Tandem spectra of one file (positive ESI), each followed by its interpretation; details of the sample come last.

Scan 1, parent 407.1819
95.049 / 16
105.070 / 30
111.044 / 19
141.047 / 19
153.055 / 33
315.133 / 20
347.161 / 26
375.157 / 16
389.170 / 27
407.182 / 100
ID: Ranked ion formulas (unconfirmed): C20H27N2O7+ (68% of fragment height). If right, neutral C20H26N2O7, [M+H]+. Mass differences fit CH4O to 375.157, C2H4O2 to 347.161. By mass alone: 153.055 C8H9O3+, 111.044 C6H7O2+, 105.070 C8H9+. It comes off at 4.6 min.

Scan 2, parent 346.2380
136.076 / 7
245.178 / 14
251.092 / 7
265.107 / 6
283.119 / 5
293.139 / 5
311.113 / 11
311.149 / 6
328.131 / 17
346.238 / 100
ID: By mass alone: 136.076 C8H10NO+. Commonly read as 136.076 (tyrosine immonium), though other structures fit. It comes off at 4.9 min.

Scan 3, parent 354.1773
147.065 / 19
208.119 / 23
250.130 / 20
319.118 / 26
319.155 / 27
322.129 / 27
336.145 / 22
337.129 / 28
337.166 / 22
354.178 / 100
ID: Mass differences fit C6H10O4 to 208.119. By mass alone: 147.065 C6H11O4+. It comes off at 5.2 min.

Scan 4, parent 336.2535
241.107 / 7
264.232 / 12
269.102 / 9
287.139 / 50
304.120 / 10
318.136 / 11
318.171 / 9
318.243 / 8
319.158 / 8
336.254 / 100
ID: Tentative composition C20H34NO3+. It comes off at 5.3 min.

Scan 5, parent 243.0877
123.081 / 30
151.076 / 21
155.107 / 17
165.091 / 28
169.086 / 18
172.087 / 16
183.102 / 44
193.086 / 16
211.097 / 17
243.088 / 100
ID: Mass differences fit C2H2O3 to 169.086. By mass alone: 165.091 C10H13O2+, 151.076 C9H11O2+, 123.081 C8H11O+. It comes off at 5.4 min.

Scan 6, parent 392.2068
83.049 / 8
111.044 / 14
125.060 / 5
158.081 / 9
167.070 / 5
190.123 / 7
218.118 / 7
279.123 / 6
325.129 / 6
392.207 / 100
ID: Ranked ion formulas (unconfirmed): C21H30NO6+ (91% of fragment height). By mass alone: 158.081 C7H12NO3+, 111.044 C6H7O2+, 83.049 C5H7O+. It comes off at 5.4 min.

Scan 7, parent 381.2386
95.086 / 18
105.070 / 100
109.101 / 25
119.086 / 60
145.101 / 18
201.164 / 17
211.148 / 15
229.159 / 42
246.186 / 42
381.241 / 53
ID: Ranked ion formulas (unconfirmed): C20H33N2O5+ (67% of fragment height). By mass alone: 119.086 C9H11+, 109.101 C8H13+, 105.070 C8H9+. It comes off at 5.5 min.

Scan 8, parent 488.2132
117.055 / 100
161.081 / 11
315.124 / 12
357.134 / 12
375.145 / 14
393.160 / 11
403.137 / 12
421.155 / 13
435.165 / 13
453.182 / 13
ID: Tentative composition C22H34NO11+. It comes off at 5.6 min.

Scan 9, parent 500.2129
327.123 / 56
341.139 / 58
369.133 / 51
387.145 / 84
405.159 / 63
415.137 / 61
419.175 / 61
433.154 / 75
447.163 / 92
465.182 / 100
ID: C23H34NO11+; most likely C23H30O11 as [M+NH4]+. No structure assigned. It comes off at 5.6 min.

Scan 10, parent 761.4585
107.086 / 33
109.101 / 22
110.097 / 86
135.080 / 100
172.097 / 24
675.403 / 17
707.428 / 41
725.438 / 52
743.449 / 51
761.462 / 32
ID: C41H65N2O11+; most likely C41H64N2O11 as [M+H]+. No structure assigned. It comes off at 5.7 min.

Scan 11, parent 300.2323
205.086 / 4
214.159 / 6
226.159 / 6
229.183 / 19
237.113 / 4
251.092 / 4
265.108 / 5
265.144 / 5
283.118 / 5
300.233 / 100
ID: Tentative composition C20H30NO+. It comes off at 5.8 min.

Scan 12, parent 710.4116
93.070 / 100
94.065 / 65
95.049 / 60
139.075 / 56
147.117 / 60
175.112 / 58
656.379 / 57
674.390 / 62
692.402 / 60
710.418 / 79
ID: Ranked ion formulas (unconfirmed): C37H60NO12+ (100% of fragment height). Mass differences fit H2O to 692.402, 2 H2O to 674.390. By mass alone: 95.049 C6H7O+, 94.065 C6H8N+, 93.070 C7H9+. It comes off at 5.9 min.

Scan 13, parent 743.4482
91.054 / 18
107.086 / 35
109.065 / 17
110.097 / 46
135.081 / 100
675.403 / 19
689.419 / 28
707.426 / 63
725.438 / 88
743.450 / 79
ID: Tentative composition C41H63N2O10+. It comes off at 6.0 min.

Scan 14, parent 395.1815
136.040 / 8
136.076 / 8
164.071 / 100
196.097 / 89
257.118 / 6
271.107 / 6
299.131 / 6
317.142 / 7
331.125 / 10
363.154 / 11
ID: Ranked ion formulas (unconfirmed): C19H27N2O7+ (60% of fragment height). By mass alone: 136.076 C8H10NO+. It comes off at 6.1 min.

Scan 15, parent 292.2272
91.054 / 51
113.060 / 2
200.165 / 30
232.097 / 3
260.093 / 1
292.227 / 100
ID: C18H30NO2+; most likely C18H30NO2 as [M]+. No structure assigned. Likely class: Benzene and substituted derivatives. It comes off at 6.1 min.
Structure candidates for C18H30NO2 [M]+, most likely first: C[N+](C)(CCCCCCCCC(=O)O)Cc1ccccc1 (in silico) (0.13); other (0.87)

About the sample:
Acquired on: Q Exactive
This injection: run type: standard; material: DOM standard
Study: Moorea2021 Diel PearlJam Recharge
